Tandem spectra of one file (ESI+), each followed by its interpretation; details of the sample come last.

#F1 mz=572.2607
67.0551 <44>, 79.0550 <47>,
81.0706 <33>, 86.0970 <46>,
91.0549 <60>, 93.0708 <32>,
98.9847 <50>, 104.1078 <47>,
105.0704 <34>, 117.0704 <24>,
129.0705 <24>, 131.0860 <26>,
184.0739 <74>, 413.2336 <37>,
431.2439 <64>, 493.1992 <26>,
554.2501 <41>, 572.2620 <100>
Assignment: Losses from the precursor: C2H8NO4P to 431.2439. Formula candidates: C27H43NO10P+ 0.63; C32H39NNaO7+ 0.20. The first would be C27H42NO10P as [M+H]+. Under C27H43NO10P+: fragment formulas: 493.1992 C25H34O8P+, 184.0739 C5H15NO4P+, 131.0860 C10H11+, 129.0705 C10H9+, 117.0704 C9H9+, 105.0704 C8H9+, 104.1078 C5H14NO+, 98.9847 H4O4P+, 93.0708 C7H9+, 91.0549 C7H7+, 86.0970 C5H12N+, 81.0706 C6H9+, 79.0550 C6H7+, 67.0551 C5H7+. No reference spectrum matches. Eluted at 152 s.

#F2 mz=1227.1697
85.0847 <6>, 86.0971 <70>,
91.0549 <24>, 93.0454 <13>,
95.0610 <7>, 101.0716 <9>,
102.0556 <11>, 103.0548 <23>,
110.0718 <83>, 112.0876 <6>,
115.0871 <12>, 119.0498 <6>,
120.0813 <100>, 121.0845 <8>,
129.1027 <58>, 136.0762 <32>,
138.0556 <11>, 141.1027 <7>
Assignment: Low-mass fragments fit 138.0556 C7H8NO2+, 120.0813 C8H10N+, 115.0871 C5H11N2O+, 112.0876 C5H10N3+, 110.0718 C5H8N3+, 103.0548 C8H7+, 102.0556 C4H8NO2+, 101.0716 C4H9N2O+, 95.0610 C5H7N2+, 93.0454 C5H5N2+, 91.0549 C7H7+, 86.0971 C5H12N+. Possible markers: 120.0813 (phenylalanine immonium), 110.0718 (histidine immonium), 91.0549 (benzyl or tropylium). Formula: undetermined. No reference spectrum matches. Eluted at 152 s.

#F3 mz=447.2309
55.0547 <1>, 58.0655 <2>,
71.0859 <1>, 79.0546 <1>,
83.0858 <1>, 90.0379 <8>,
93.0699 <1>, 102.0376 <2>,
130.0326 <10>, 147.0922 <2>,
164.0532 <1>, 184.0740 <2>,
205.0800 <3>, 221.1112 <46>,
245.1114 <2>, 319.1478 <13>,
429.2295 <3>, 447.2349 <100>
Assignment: Formula candidates: C24H35N2O4S+ 0.52. The first would be C24H34N2O4S as [M+H]+. Under C24H35N2O4S+: fragments: 319.1478 C17H23N2O2S+, 245.1114 C14H17N2S+, 221.1112 C12H17N2S+, 205.0800 C11H13N2S+, 130.0326 C5H8NOS+, 90.0379 C3H8NS+. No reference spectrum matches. Eluted at 154 s.

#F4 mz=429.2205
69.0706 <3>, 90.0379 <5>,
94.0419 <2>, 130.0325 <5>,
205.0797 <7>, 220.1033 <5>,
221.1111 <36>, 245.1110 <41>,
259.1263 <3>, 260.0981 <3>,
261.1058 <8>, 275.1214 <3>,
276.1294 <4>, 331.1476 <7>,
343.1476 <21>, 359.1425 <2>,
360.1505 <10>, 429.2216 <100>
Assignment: Formula candidates: C24H33N2O3S+ 0.68. The first would be C24H32N2O3S as [M+H]+. Under C24H33N2O3S+: peaks explained: 359.1425 C19H23N2O3S+, 343.1476 C19H23N2O2S+, 331.1476 C18H23N2O2S+, 275.1214 C15H19N2OS+, 261.1058 C14H17N2OS+, 245.1110 C14H17N2S+, 221.1111 C12H17N2S+, 205.0797 C11H13N2S+, 130.0325 C5H8NOS+, 90.0379 C3H8NS+, 69.0706 C5H9+. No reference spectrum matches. Eluted at 155 s.

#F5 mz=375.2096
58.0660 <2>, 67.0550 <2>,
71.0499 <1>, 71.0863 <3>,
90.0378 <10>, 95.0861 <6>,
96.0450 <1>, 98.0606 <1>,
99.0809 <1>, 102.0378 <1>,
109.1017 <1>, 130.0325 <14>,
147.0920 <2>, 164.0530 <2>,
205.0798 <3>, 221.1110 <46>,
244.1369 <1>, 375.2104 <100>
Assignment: Formula candidates: C21H31N2O2S+ 0.84. The first would be C21H30N2O2S as [M+H]+. Under C21H31N2O2S+: peaks explained: 221.1110 C12H17N2S+, 205.0798 C11H13N2S+, 164.0530 C9H10NS+, 147.0920 C9H11N2+, 130.0325 C5H8NOS+, 95.0861 C7H11+, 90.0378 C3H8NS+, 71.0863 C5H11+, 67.0550 C5H7+, 58.0660 C3H8N+. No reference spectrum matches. Eluted at 159 s.

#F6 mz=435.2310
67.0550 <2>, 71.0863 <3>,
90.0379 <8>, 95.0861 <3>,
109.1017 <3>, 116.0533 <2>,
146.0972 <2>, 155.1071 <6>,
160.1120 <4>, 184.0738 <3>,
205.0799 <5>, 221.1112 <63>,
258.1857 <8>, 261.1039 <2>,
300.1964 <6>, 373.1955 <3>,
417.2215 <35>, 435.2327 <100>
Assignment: Losses from the precursor: H2O to 417.2215. Formula candidates: C23H35N2O4S+ 0.82. The first would be C23H34N2O4S as [M+H]+. Under C23H35N2O4S+: fragment formulas: 417.2215 C23H33N2O3S+, 373.1955 C21H29N2O2S+, 300.1964 C19H26NO2+, 258.1857 C17H24NO+, 221.1112 C12H17N2S+, 205.0799 C11H13N2S+, 160.1120 C11H14N+, 155.1071 C9H15O2+, 109.1017 C8H13+, 90.0379 C3H8NS+, 71.0863 C5H11+. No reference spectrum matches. Eluted at 160 s.

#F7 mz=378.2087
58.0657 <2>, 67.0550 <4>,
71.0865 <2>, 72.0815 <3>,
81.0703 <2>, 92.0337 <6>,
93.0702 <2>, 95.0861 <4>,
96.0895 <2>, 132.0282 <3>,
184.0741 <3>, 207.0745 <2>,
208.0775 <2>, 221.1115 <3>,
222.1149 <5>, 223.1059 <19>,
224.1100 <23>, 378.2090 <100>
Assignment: Low-mass fragments fit 95.0861 C7H11+, 93.0702 C7H9+, 81.0703 C6H9+, 72.0815 C4H10N+, 71.0865 C5H11+, 67.0550 C5H7+, 58.0657 C3H8N+. Formula: undetermined. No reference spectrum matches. Eluted at 161 s.

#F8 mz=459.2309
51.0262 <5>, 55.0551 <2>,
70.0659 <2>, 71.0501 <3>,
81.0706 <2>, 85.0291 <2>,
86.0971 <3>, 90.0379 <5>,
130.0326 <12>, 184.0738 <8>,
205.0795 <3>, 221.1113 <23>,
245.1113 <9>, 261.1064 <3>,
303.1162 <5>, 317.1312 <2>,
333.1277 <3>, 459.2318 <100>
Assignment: Formula candidates: C25H35N2O4S+ 0.61. The first would be C25H34N2O4S as [M+H]+. Under C25H35N2O4S+: assigned ions: 333.1277 C17H21N2O3S+, 261.1064 C14H17N2OS+, 245.1113 C14H17N2S+, 221.1113 C12H17N2S+, 205.0795 C11H13N2S+, 130.0326 C5H8NOS+, 90.0379 C3H8NS+, 86.0971 C5H12N+, 85.0291 C4H5O2+, 81.0706 C6H9+, 71.0501 C4H7O+, 70.0659 C4H8N+, 55.0551 C4H7+. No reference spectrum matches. Eluted at 164 s.

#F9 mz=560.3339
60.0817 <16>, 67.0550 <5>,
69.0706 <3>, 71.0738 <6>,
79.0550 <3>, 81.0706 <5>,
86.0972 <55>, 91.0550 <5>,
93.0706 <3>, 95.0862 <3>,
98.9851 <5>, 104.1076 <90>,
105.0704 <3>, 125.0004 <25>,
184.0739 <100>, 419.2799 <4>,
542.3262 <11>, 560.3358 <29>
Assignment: Likely formula C28H50NO8P ([M+H]+, ion C28H51NO8P+). Class: Glycerophospholipids. Confidence 0.99. Eluted at 168 s.
Fragment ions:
60.0817 C3H10N+
67.0550 C5H7+
81.0706 C6H9+
86.0972 C5H12N+
91.0550 C7H7+
98.9851 H4O4P+
104.1076 C5H14NO+
125.0004 C2H6O4P+
184.0739 C5H15NO4P+
542.3262 C28H49NO7P+ (loss of H2O)
560.3358 C28H51NO8P+ (precursor)

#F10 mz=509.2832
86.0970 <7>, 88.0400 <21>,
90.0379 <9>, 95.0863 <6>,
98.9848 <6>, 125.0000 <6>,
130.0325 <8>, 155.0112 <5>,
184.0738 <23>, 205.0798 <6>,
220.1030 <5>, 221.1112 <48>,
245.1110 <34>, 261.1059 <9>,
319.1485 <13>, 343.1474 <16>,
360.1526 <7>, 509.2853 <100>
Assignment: Low-mass fragments fit 95.0863 C7H11+, 88.0400 C3H6NO2+, 86.0970 C5H12N+. Formula: undetermined. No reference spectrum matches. Eluted at 169 s.

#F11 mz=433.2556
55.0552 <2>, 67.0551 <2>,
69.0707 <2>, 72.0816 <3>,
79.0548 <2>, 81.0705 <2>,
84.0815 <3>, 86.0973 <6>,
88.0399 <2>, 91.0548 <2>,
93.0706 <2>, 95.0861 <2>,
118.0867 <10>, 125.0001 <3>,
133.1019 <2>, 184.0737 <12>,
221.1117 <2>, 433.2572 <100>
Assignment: Low-mass fragments fit 133.1019 C10H13+, 118.0867 C5H12NO2+, 95.0861 C7H11+, 93.0706 C7H9+, 91.0548 C7H7+, 88.0399 C3H6NO2+, 86.0973 C5H12N+, 84.0815 C5H10N+, 81.0705 C6H9+, 79.0548 C6H7+, 72.0816 C4H10N+, 69.0707 C5H9+, 67.0551 C5H7+, 55.0552 C4H7+. Possible markers: 91.0548 (benzyl or tropylium), 84.0815 (lysine or pipecolate immonium). Formula: undetermined. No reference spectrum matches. Eluted at 170 s.

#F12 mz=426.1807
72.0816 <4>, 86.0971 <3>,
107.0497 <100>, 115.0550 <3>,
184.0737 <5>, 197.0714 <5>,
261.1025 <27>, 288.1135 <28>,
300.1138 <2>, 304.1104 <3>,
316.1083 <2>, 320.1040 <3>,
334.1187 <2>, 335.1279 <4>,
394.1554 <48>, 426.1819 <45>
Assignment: Best ion formula, uncertain: C26H24N3O3+. Confidence 0.66. Eluted at 171 s.
Candidates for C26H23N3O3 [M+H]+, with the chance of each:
COC1(Cc2ccc(O)cc2)N=C2C=NC(c3ccccc3)=CN2C1c1ccc(O)cc1 (in silico): 0.16
none of these: 0.84
Fragment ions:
107.0497 C7H7O+
197.0714 C12H9N2O+
261.1025 C17H13N2O+
288.1135 C18H14N3O+
394.1554 C25H20N3O2+ (loss of CH4O)
426.1819 C26H24N3O3+ (precursor)

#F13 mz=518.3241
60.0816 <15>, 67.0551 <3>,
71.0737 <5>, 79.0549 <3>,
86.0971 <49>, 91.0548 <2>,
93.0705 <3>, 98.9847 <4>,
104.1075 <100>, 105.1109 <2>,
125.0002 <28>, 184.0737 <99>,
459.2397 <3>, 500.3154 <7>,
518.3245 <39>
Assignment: Best ion formula, uncertain: C24H50NNaO7P+. Class: Glycerophospholipids. This ion alone may not settle the call. Confidence 0.88. Eluted at 171 s.
Fragment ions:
60.0816 C3H10N+
86.0971 C5H12N+
104.1075 C5H14NO+
500.3154 C24H48NNaO6P+ (loss of H2O)
518.3245 C24H50NNaO7P+ (precursor)

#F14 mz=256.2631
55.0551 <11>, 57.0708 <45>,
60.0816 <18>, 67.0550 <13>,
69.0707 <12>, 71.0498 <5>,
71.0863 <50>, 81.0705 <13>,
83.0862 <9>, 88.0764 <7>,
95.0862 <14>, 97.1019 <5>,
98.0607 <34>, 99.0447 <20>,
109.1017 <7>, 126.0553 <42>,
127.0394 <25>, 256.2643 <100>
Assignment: Likely formula C16H33NO ([M+H]+, ion C16H34NO+). Confidence 0.82. Eluted at 173 s.
Fragment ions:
55.0551 C4H7+
57.0708 C4H9+
60.0816 C3H10N+
67.0550 C5H7+
69.0707 C5H9+
71.0498 C4H7O+
71.0863 C5H11+
81.0705 C6H9+
83.0862 C6H11+
88.0764 C4H10NO+
95.0862 C7H11+
97.1019 C7H13+
109.1017 C8H13+
256.2643 C16H34NO+ (precursor)

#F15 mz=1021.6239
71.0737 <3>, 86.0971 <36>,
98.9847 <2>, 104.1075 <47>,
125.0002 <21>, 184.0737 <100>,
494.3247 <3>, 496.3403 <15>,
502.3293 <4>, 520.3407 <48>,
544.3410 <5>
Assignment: Low-mass fragments fit 104.1075 C5H14NO+, 86.0971 C5H12N+. Possible markers: 104.1075 (choline). Formula: undetermined. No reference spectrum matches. Eluted at 174 s.

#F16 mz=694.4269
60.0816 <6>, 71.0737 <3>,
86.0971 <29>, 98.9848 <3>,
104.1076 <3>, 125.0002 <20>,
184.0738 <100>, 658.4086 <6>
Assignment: Low-mass fragments fit 86.0971 C5H12N+, 60.0816 C3H10N+. Formula candidates: C34H65NO11P+ 0.50; C39H61NNaO8+ 0.10. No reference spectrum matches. Eluted at 177 s.

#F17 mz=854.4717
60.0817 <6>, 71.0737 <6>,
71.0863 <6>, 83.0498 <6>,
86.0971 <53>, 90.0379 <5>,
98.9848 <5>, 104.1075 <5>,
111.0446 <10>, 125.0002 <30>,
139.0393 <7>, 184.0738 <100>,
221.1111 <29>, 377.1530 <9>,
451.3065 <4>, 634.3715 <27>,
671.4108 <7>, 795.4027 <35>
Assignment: Losses from the precursor: C3H9N to 795.4027. Low-mass fragments fit 111.0446 C6H7O2+, 104.1075 C5H14NO+, 86.0971 C5H12N+, 83.0498 C5H7O+, 71.0863 C5H11+, 60.0817 C3H10N+. Formula: undetermined. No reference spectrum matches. Eluted at 177 s.

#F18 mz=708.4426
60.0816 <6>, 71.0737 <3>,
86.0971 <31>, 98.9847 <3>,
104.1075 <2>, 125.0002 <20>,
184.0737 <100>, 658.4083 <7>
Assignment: Best ion formula, uncertain: C35H67NO11P+. Eluted at 180 s.
Fragment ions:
60.0816 C3H10N+
86.0971 C5H12N+
125.0002 C2H6O4P+
184.0737 C5H15NO4P+
658.4083 C34H61NO9P+ (loss of CH6O2)

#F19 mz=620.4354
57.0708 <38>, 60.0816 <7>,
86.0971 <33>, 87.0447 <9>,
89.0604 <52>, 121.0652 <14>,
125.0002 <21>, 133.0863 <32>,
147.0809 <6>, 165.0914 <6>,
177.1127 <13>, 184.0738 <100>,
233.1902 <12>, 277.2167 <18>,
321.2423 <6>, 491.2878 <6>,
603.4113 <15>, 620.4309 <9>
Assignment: Losses from the precursor: NH3 to 603.4113. Low-mass fragments fit 89.0604 C4H9O2+, 87.0447 C4H7O2+, 86.0971 C5H12N+, 60.0816 C3H10N+, 57.0708 C4H9+. Possible markers: 89.0604 (polyethylene glycol unit). Formula: undetermined. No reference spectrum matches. Eluted at 180 s.

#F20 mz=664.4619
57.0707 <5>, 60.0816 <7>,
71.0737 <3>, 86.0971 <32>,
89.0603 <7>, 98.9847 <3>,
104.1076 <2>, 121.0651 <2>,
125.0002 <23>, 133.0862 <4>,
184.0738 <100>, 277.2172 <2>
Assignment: Low-mass fragments fit 89.0603 C4H9O2+, 86.0971 C5H12N+, 60.0816 C3H10N+, 57.0707 C4H9+. Formula: undetermined. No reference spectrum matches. Eluted at 180 s.

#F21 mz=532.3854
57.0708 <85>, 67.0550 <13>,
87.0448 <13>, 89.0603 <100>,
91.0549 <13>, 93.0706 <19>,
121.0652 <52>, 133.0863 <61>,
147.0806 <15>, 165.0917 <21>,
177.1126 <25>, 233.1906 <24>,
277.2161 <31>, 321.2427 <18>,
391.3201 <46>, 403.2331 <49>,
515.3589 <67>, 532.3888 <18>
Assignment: Likely CC(C)(C)CC(C)(C)c1ccc(OCCOCCOCCOCCOCCOCCOCCO)cc1 (C28H50O8, [M+NH4]+). Class: Benzene and substituted derivatives. Confidence 0.76. Eluted at 181 s.
Candidates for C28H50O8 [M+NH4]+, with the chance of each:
CC(C)(C)CC(C)(C)c1ccc(OCCOCCOCCOCCOCCOCCOCCO)cc1: 0.76
none of these: 0.24
Fragment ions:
57.0708 C4H9+ (piece *C(C)(C)C)
67.0550 C5H7+
87.0448 C4H7O2+
91.0549 C7H7+
93.0706 C7H9+
121.0652 C8H9O+
147.0806 C10H11O+
165.0917 C10H13O2+
233.1906 C16H25O+ (piece *CCOc1ccc(C(C)(C)CC(C)(C)C)cc1)
403.2331 C20H35O8+ (piece *c1ccc(OCCOCCOCCOCCOCCOCCOCCO)cc1)
515.3589 C28H51O8+ (loss of NH3)
532.3888 C28H54NO8+ (precursor)

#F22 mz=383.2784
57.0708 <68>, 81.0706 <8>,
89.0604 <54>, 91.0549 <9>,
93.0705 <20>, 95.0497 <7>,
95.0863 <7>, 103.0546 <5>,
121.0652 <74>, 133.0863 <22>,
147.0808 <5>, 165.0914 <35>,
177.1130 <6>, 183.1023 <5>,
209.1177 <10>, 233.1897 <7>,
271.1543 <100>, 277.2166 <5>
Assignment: Likely Triton X-45(n=4), CC(C)(C)CC(C)(C)c1ccc(OCCOCCOCCOCCO)cc1 (C22H38O5, [M+H]+). Class: Benzene and substituted derivatives. Confidence 0.77. Eluted at 183 s.
Candidates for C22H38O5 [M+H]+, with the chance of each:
Triton X-45(n=4), CC(C)(C)CC(C)(C)c1ccc(OCCOCCOCCOCCO)cc1: 0.77
none of these: 0.23
Fragment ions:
57.0708 C4H9+ (piece *C(C)(C)C)
81.0706 C6H9+
91.0549 C7H7+
93.0705 C7H9+
95.0497 C6H7O+
95.0863 C7H11+
103.0546 C8H7+
121.0652 C8H9O+
147.0808 C10H11O+
165.0914 C10H13O2+
183.1023 C10H15O3+
209.1177 C12H17O3+
271.1543 C14H23O5+ (piece *c1ccc(OCCOCCOCCOCCO)cc1)
277.2166 C18H29O2+ (piece *CCOCCOc1ccc(C(C)(C)CC(C)(C)C)cc1)

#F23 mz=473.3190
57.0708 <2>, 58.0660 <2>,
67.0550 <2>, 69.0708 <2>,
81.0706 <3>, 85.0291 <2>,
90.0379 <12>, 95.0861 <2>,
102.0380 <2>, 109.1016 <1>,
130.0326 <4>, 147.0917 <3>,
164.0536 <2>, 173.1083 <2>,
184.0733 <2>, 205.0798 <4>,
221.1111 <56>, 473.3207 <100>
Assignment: Formula candidates: C28H45N2O2S+ 0.84. The first would be C28H44N2O2S as [M+H]+. Under C28H45N2O2S+: fragments: 221.1111 C12H17N2S+, 205.0798 C11H13N2S+, 147.0917 C9H11N2+, 130.0326 C5H8NOS+, 95.0861 C7H11+, 90.0379 C3H8NS+, 85.0291 C4H5O2+, 81.0706 C6H9+, 67.0550 C5H7+. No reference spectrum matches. Eluted at 183 s.

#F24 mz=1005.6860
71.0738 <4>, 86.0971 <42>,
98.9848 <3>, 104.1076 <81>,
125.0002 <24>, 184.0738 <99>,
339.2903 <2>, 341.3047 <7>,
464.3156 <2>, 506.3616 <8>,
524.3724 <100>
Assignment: Low-mass fragments fit 104.1076 C5H14NO+, 86.0971 C5H12N+. Possible markers: 104.1076 (choline). Formula: undetermined. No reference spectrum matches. Eluted at 183 s.

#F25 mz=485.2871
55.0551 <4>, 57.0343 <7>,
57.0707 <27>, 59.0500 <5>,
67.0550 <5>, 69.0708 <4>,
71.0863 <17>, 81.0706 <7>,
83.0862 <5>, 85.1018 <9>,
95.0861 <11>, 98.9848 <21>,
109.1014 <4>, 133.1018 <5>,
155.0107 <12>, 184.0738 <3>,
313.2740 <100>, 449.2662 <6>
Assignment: A weak lead: LPG 16:0, C22H45O9P, [M+H]+. Confidence 0.56. Eluted at 188 s.
Fragment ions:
57.0343 C3H5O+
57.0707 C4H9+
59.0500 C3H7O+
67.0550 C5H7+
71.0863 C5H11+
81.0706 C6H9+
83.0862 C6H11+
85.1018 C6H13+
95.0861 C7H11+
98.9848 H4O4P+
109.1014 C8H13+
133.1018 C10H13+
155.0107 C3H8O5P+
313.2740 C19H37O3+

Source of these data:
Species: Mus musculus
Acquired on: Q Exactive Plus
Preparation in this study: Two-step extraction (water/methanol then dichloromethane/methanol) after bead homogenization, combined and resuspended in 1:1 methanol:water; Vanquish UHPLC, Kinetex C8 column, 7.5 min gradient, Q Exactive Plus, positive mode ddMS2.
Treatment: influenza A virus infection
Material: lung tissue
Method: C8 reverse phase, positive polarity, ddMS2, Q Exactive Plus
Health: influenza
Latitude and longitude as deposited: 35.19 N, 97.44 W
Extract: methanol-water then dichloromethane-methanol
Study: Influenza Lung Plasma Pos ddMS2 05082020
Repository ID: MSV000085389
